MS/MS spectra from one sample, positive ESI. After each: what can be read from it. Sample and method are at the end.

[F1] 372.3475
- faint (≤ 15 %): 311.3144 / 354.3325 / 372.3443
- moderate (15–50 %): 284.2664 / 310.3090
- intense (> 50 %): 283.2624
C22H46NO3+; most likely C22H45NO3 as [M+H]+. No structure assigned. Retention 506 s.
Candidates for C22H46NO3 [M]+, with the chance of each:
2-hexadecanoyloxyethyl-(2-hydroxyethyl)-dimethylazanium, CCCCCCCCCCCCCCCC(=O)OCC[N+](C)(C)CCO 11%
something else 89%
Assigned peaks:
283.2624 = C18H35O2+
310.3090 = C20H40NO+
354.3325 = C22H44NO2+
372.3443 = C22H46NO3+ precursor

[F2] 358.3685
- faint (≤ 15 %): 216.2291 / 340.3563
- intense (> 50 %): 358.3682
Best ion formula, uncertain: C22H48NO2+. This scan alone may not settle the call. Retention 520 s.
Assigned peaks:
340.3563 = C22H46NO+
358.3682 = C22H48NO2+ precursor

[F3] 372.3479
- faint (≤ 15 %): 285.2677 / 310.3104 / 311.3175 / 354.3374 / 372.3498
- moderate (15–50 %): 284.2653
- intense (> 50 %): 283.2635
C22H46NO3+; most likely C22H45NO3 as [M+H]+. No structure assigned. Retention 504 s.
Candidates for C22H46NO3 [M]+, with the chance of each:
2-hexadecanoyloxyethyl-(2-hydroxyethyl)-dimethylazanium, CCCCCCCCCCCCCCCC(=O)OCC[N+](C)(C)CCO 11%
something else 89%
Assigned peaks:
283.2635 = C18H35O2+
310.3104 = C20H40NO+
372.3498 = C22H46NO3+ precursor

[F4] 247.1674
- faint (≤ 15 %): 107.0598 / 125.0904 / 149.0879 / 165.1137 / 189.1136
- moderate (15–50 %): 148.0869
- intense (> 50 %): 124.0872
Best ion formula, uncertain: C12H19N6+. Retention 857 s.
Assigned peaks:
107.0598 = C6H7N2+
124.0872 = C6H10N3+
148.0869 = C8H10N3+
165.1137 = C8H13N4+

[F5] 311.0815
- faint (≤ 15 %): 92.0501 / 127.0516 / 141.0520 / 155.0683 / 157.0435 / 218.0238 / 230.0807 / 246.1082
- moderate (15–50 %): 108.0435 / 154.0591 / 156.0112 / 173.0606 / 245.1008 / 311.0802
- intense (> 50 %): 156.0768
Likely Sulfadimethoxine, COc1cc(NS(=O)(=O)c2ccc(N)cc2)nc(OC)n1 (C12H14N4O4S, [M+H]+). Retention 295 s.
Candidates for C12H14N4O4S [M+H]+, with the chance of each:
Sulfadimethoxine, COc1cc(NS(=O)(=O)c2ccc(N)cc2)nc(OC)n1 78%
sulphamoprine, COc1cc(OC)nc(NS(=O)(=O)c2ccc(N)cc2)n1 9%
Sulfadoxine, COc1ncnc(NS(=O)(=O)c2ccc(N)cc2)c1OC 5%
something else 8%
Assigned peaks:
92.0501 = C6H6N+ (*c1ccc(N)cc1)
108.0435 = C6H6NO+
127.0516 = C5H7N2O2+
154.0591 = C6H8N3O2+ (*Nc1cc(OC)nc(OC)n1)
156.0112 = C6H6NO2S+ (*S(=O)(=O)c1ccc(N)cc1)
156.0768 = C6H10N3O2+ (*Nc1cc(OC)nc(OC)n1)
157.0435 = C6H9N2OS+
218.0238 = C6H8N3O4S+ (*S(=O)(=O)Nc1cc(OC)nc(OC)n1)
245.1008 = C12H13N4O2+
311.0802 = C12H15N4O4S+ precursor

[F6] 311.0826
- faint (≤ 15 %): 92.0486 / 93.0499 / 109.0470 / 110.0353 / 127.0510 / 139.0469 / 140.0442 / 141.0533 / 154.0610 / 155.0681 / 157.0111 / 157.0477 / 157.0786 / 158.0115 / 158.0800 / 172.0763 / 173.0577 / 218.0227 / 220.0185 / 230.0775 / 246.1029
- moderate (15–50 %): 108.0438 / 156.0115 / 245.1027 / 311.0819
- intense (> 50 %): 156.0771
Likely Sulfadimethoxine, COc1cc(NS(=O)(=O)c2ccc(N)cc2)nc(OC)n1 (C12H14N4O4S, [M+H]+). Retention 293 s.
Candidates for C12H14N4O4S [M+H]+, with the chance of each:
Sulfadimethoxine, COc1cc(NS(=O)(=O)c2ccc(N)cc2)nc(OC)n1 78%
sulphamoprine, COc1cc(OC)nc(NS(=O)(=O)c2ccc(N)cc2)n1 9%
Sulfadoxine, COc1ncnc(NS(=O)(=O)c2ccc(N)cc2)c1OC 5%
something else 8%
Assigned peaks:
92.0486 = C6H6N+ (*c1ccc(N)cc1)
108.0438 = C6H6NO+
110.0353 = C4H4N3O+
127.0510 = C5H7N2O2+
154.0610 = C6H8N3O2+ (*Nc1cc(OC)nc(OC)n1)
156.0115 = C6H6NO2S+ (*S(=O)(=O)c1ccc(N)cc1)
156.0771 = C6H10N3O2+ (*Nc1cc(OC)nc(OC)n1)
218.0227 = C6H8N3O4S+ (*S(=O)(=O)Nc1cc(OC)nc(OC)n1)
245.1027 = C12H13N4O2+
311.0819 = C12H15N4O4S+ precursor

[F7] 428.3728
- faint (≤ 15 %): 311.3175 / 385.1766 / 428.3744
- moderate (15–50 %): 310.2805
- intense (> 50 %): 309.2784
Composition C25H50NO4+; not identified further. This scan alone may not settle the call. Retention 505 s.
Candidates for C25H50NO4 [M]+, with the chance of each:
CCCCCCCCC=CCCCCCCCC(=O)OCC[N+](C)(CCO)CCO 17%
something else 83%
Assigned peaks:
309.2784 = C20H37O2+
428.3744 = C25H50NO4+ precursor

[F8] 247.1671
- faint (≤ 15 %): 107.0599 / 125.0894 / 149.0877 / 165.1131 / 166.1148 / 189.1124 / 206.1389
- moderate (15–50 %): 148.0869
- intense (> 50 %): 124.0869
Best ion formula, uncertain: C12H19N6+. Retention 858 s.
Assigned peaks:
107.0599 = C6H7N2+
124.0869 = C6H10N3+
148.0869 = C8H10N3+
165.1131 = C8H13N4+

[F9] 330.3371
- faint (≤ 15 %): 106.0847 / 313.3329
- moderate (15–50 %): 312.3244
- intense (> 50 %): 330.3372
C20H44NO2+; most likely C20H43NO2 as [M+H]+. No structure assigned. Retention 475 s.
Assigned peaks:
106.0847 = C4H12NO2+
312.3244 = C20H42NO+
330.3372 = C20H44NO2+ precursor

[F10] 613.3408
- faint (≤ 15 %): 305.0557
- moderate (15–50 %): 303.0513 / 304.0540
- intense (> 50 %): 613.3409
Composition C26H54NaO14+; not identified further. Another ion of the same compound would help confirm this. Retention 250 s.

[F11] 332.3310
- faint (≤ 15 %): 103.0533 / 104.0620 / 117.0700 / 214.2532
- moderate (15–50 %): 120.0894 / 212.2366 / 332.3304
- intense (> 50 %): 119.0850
Likely dodecyl-[(4-ethylphenyl)methyl]-dimethylazanium, CCCCCCCCCCCC[N+](C)(C)Cc1ccc(CC)cc1 or a close isomer (C23H42N, [M]+). Class: Benzene and substituted derivatives. Retention 498 s.
Candidates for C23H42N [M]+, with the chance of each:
dodecyl-[(4-ethylphenyl)methyl]-dimethylazanium, CCCCCCCCCCCC[N+](C)(C)Cc1ccc(CC)cc1 71%
something else 29%
Assigned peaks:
103.0533 = C8H7+
117.0700 = C9H9+
119.0850 = C9H11+
212.2366 = C14H30N+
214.2532 = C14H32N+
332.3304 = C23H42N+ precursor

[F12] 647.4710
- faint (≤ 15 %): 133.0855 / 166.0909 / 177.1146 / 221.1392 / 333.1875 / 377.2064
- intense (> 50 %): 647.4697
C33H68NaO10+; most likely C33H68O10 as [M+Na]+. No structure assigned. This scan alone may not settle the call. Retention 600 s.
Candidates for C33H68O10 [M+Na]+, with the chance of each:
CCCCCCCCCCCCCCCOCCOCCOCCOCCOCCOCCOCCOCCOCCO 17%
CCCCCCCCCCCCOCC(C)OCC(C)OCC(C)OCCOCCOCCOCCOCCOCCO 7%
CCCCCCCCCCCCCOCCOCCOCCOCCOCCOCCOCCOCCOCCOCC 6%
something else 70%
Assigned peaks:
133.0855 = C6H13O3+
221.1392 = C10H21O5+
647.4697 = C33H68NaO10+ precursor

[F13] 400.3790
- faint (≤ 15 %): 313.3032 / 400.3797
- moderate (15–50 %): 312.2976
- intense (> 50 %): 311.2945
[M]+ of C24H50NO3; a weak lead is 2-hydroxyethyl-dimethyl-(2-octadecanoyloxyethyl)azanium, CCCCCCCCCCCCCCCCCC(=O)OCC[N+](C)(C)CCO or something close to it. Retention 550 s.
Candidates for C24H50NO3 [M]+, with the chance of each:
2-hydroxyethyl-dimethyl-(2-octadecanoyloxyethyl)azanium, CCCCCCCCCCCCCCCCCC(=O)OCC[N+](C)(C)CCO 59%
something else 41%
Assigned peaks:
311.2945 = C20H39O2+
400.3797 = C24H50NO3+ precursor

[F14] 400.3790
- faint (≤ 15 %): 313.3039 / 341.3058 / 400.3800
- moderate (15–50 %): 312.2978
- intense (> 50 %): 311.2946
[M]+ of C24H50NO3; a weak lead is 2-hydroxyethyl-dimethyl-(2-octadecanoyloxyethyl)azanium, CCCCCCCCCCCCCCCCCC(=O)OCC[N+](C)(C)CCO or something close to it. Retention 553 s.
Candidates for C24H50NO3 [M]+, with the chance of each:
2-hydroxyethyl-dimethyl-(2-octadecanoyloxyethyl)azanium, CCCCCCCCCCCCCCCCCC(=O)OCC[N+](C)(C)CCO 59%
something else 41%
Assigned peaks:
311.2946 = C20H39O2+
400.3800 = C24H50NO3+ precursor

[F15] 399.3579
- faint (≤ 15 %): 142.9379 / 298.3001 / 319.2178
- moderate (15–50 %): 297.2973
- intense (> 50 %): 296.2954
Likely pendecamaine, CCCCCCCCCCCCCCCC(=O)NCCC[N+](C)(C)CC(=O)[O-] or a close isomer (C23H46N2O3, [M+H]+). Retention 475 s.
Candidates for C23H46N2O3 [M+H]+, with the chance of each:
pendecamaine, CCCCCCCCCCCCCCCC(=O)NCCC[N+](C)(C)CC(=O)[O-] 80%
something else 20%
Assigned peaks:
296.2954 = C19H38NO+

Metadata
Organism listed for the study: Homo sapiens
Acquired on: maXis
Preparation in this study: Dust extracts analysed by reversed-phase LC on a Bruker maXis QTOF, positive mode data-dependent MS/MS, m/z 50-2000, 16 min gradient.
Material: child mattress dust
Health: no asthma
Dataset: Mattress Dust
Tags: asthma
Accession: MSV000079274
